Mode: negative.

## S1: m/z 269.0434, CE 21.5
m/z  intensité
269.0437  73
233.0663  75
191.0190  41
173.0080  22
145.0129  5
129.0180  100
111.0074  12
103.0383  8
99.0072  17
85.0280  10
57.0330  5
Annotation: Tentative composition C9H14ClO7-. It comes off at 0.8 min.

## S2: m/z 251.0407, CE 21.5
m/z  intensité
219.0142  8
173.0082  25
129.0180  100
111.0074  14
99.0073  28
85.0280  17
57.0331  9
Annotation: Composition C8H11O9-; not identified further. It comes off at 0.8 min.

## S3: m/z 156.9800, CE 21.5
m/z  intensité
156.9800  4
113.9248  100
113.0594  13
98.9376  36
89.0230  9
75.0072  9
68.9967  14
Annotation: Likely inorganic or metal-containing ion. (p = 0.80). It comes off at 0.9 min.

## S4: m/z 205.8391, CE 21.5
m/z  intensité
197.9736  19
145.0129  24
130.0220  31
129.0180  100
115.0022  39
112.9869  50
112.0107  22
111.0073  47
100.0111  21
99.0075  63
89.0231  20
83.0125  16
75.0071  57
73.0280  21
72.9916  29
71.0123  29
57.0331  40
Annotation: Likely inorganic or metal-containing ion. This scan alone may not settle the call. (p = 0.78). It comes off at 0.8 min.

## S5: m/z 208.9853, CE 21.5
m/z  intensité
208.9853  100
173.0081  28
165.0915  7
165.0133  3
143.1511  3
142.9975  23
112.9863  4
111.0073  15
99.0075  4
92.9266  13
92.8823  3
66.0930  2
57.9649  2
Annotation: Mass differences fit HCl to 173.0081, H3PO4 to 111.0073. It comes off at 0.9 min.

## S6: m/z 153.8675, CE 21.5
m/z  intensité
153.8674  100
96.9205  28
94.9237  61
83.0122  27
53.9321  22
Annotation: Likely inorganic or metal-containing ion. (p = 0.65). It comes off at 0.9 min.

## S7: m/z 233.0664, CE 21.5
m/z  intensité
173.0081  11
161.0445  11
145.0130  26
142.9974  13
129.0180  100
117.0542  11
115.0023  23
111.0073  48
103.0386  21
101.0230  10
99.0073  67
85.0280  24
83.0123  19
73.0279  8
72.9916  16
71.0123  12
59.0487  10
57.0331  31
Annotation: Likely formula C9H14O7 ([M-H]-, ion C9H13O7-). It comes off at 0.9 min.

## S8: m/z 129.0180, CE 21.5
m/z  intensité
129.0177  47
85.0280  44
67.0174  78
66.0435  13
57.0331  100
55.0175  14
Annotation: Mass differences fit CO2 to 85.0280. The spectrum may be mixed. It comes off at 0.9 min.

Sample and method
Organism or sample type: Solanum lycopersicum
Mass spectrometer: Thermo Q Exactive Plus Orbitrap
Strain: Moneymaker
Treatment: hypoxia (48 h waterlogging)
Method: C30 reversed phase, negative mode
Extract: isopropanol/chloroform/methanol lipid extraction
Material: roots
Sample: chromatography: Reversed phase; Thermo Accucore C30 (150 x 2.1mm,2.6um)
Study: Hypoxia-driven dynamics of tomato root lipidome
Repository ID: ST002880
